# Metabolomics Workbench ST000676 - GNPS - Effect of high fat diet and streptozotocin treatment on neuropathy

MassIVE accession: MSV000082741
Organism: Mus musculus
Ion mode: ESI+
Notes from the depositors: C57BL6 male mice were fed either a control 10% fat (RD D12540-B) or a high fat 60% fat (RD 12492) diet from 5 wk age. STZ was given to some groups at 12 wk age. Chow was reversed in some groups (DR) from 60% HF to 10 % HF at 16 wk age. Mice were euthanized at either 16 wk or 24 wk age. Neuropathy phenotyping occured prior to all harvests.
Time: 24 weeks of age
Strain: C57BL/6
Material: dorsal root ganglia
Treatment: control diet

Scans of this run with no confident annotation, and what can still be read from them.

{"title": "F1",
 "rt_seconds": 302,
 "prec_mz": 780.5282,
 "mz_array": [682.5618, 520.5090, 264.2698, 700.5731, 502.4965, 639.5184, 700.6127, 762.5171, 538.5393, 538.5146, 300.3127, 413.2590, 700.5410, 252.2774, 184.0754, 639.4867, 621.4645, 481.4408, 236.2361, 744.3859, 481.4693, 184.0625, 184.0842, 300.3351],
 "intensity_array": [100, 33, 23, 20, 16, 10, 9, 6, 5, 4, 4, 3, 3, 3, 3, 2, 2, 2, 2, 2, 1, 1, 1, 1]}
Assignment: Mass differences fit SO3 to 700.5731. Tentatively CCCCCCCCCCCCCC=CC(O)C(COC1OC(CO)C(O)C(O)C1OS(=O)(=O)O)NC(=O)CCCCCCCCCCCCCCC or a related isomer (C40H77NO11S, [M+H]+).

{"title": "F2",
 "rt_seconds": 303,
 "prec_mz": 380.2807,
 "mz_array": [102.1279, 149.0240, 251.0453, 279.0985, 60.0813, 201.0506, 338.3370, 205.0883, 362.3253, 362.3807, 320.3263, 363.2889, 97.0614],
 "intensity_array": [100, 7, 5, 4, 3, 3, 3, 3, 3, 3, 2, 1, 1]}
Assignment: By mass alone: 102.1279 C6H16N+. Candidate ion formulas, none certain: C22H38NO4+ 0.56. Top candidate: [M+H]+ of C22H37NO4. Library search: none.

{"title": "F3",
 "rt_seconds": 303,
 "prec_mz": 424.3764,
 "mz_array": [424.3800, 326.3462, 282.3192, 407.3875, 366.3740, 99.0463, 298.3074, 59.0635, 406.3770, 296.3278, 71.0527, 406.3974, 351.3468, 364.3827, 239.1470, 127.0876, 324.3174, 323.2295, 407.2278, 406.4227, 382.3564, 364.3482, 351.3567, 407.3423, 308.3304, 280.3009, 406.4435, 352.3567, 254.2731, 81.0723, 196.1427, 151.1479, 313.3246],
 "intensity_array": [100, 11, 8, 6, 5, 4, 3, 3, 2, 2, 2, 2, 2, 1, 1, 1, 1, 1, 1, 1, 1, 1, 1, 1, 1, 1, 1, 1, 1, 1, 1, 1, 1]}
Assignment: Tentative composition C26H50NO3+. A better scan would help confirm this.

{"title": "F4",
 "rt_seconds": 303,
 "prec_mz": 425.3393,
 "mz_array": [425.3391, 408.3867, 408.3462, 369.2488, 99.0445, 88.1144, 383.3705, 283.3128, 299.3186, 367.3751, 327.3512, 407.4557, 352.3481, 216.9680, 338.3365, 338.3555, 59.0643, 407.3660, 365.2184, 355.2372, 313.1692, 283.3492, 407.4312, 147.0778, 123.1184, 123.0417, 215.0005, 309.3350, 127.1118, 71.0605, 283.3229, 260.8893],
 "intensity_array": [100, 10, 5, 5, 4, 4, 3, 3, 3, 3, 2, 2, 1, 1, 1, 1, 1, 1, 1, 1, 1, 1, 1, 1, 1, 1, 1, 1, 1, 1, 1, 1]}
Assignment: By mass alone: 99.0445 C5H7O2+, 71.0605 C3H7N2+. No confident formula. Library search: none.

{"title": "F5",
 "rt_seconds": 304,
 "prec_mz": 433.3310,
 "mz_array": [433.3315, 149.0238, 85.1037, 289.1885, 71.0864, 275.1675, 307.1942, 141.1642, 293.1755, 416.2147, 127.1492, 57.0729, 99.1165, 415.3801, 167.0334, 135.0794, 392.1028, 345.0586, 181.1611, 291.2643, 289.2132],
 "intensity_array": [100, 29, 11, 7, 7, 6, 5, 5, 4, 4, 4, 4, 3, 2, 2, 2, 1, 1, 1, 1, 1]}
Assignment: C27H45O4+; most likely C27H44O4 as [M+H]+. No structure assigned. Class: Benzene and substituted derivatives. A better scan would help confirm this.
Ranked candidates for C27H44O4 [M+H]+: 2-O-decyl 1-O-nonyl benzene-1,2-dicarboxylate, CCCCCCCCCCOC(=O)c1ccccc1C(=O)OCCCCCCCCC: 0.13 | none of these: 0.87

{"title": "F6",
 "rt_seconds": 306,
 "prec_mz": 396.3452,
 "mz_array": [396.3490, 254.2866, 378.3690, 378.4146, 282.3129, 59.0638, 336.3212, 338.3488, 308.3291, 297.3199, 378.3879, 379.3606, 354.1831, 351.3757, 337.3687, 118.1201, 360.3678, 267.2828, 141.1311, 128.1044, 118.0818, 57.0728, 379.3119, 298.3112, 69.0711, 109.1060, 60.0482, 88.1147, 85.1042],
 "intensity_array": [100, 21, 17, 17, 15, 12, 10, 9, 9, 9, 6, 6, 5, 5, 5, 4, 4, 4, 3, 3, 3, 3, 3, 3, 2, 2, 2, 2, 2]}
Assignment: Tentative composition C24H46NO3+. A better scan would help confirm this.

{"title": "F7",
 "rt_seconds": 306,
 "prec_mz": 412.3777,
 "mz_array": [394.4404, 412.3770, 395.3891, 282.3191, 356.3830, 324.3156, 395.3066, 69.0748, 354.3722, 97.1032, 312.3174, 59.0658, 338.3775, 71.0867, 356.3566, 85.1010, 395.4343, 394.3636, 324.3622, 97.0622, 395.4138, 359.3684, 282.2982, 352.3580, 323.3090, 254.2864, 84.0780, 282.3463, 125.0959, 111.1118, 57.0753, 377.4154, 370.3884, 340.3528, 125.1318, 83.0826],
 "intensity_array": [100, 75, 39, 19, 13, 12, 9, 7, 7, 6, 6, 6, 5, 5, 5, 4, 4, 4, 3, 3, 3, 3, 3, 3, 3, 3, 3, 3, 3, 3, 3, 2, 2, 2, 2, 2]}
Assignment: Tentative composition C25H50NO3+. A better scan would help confirm this.

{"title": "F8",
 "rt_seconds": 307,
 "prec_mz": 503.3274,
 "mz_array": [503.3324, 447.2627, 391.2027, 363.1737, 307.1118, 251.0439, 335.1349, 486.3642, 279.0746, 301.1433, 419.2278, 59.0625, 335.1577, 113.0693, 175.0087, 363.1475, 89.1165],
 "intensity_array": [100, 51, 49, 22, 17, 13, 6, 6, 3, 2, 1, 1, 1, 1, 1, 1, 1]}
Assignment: Mass differences fit C4H8 to 447.2627. Candidate ion formulas, none certain: C32H43N2O3+ 0.15. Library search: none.

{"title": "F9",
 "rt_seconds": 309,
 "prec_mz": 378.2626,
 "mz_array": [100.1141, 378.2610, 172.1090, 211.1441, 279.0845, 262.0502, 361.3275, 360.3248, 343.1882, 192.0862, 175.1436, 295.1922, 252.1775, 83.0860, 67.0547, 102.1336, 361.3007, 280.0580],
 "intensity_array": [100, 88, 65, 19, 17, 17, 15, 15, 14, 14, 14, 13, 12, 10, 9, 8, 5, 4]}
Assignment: Composition C22H36NO4+; not identified further. A better scan would help confirm this.

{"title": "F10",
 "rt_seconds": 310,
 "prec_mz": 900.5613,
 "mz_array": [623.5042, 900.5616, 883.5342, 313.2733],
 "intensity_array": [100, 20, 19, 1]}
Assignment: Mass differences fit NH3 to 883.5342. C47H83NO13P+; most likely C47H79O13P as [M+NH4]+. No structure assigned. Class: Glycerophospholipids.

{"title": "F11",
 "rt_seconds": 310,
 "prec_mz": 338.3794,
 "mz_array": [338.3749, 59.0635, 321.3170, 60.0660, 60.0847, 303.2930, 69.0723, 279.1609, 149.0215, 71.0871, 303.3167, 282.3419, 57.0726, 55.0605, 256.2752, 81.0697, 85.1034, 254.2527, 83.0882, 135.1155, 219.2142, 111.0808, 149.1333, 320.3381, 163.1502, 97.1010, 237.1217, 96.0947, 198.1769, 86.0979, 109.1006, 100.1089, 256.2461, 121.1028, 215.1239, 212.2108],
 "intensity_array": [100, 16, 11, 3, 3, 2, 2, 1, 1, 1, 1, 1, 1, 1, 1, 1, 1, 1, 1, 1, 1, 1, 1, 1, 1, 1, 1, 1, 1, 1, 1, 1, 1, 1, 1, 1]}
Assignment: By mass alone: 111.0808 C7H11O+, 81.0697 C6H9+. No confident formula. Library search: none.

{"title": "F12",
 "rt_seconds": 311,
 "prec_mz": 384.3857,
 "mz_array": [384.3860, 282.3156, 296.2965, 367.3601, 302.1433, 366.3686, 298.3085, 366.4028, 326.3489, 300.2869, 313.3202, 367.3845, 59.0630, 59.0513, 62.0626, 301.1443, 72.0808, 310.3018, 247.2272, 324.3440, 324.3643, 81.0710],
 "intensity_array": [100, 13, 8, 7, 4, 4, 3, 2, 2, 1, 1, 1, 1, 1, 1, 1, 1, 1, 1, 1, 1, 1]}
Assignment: Mass differences fit NH3 to 367.3601. By mass alone: 72.0808 C4H10N+. No confident formula. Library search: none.

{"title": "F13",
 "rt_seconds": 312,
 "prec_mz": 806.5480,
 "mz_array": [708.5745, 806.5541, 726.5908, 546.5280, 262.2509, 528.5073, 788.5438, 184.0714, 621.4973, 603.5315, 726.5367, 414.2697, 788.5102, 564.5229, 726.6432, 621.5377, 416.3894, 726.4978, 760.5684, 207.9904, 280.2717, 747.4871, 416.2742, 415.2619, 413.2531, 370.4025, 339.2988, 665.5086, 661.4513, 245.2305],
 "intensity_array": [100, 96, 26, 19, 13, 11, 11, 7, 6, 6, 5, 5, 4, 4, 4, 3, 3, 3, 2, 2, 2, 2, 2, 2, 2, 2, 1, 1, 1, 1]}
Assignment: Mass differences fit SO3 to 726.5908, H3PO4 to 708.5745. No confident formula. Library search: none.

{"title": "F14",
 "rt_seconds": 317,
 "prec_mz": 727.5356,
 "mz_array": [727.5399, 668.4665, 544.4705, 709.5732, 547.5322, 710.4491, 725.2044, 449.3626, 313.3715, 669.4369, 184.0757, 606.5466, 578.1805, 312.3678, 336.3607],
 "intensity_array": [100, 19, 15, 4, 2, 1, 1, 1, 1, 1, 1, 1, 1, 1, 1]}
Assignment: Probably SM 33:1;O3, C38H77N2O7P, as [M+Na]+.

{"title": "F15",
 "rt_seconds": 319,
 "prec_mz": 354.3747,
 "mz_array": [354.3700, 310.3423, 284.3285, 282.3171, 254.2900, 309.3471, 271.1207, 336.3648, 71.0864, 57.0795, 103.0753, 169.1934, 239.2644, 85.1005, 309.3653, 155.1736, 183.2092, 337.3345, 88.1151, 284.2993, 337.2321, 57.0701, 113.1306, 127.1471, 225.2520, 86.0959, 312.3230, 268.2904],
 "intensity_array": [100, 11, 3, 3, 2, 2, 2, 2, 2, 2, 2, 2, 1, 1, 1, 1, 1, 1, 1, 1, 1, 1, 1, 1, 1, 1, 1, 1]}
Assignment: Mass differences fit H2O to 336.3648. By mass alone: 86.0959 C5H12N+, 85.1005 C6H13+, 71.0864 C5H11+, 57.0701 C4H9+. No confident formula. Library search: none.

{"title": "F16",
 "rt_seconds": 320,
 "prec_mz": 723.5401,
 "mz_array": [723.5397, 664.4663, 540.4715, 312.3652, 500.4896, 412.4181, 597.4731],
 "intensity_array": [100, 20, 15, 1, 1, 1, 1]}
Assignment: Mass differences fit C3H9N to 664.4663. A weak lead: SM 34:2;O2, C39H77N2O6P, [M+Na]+.
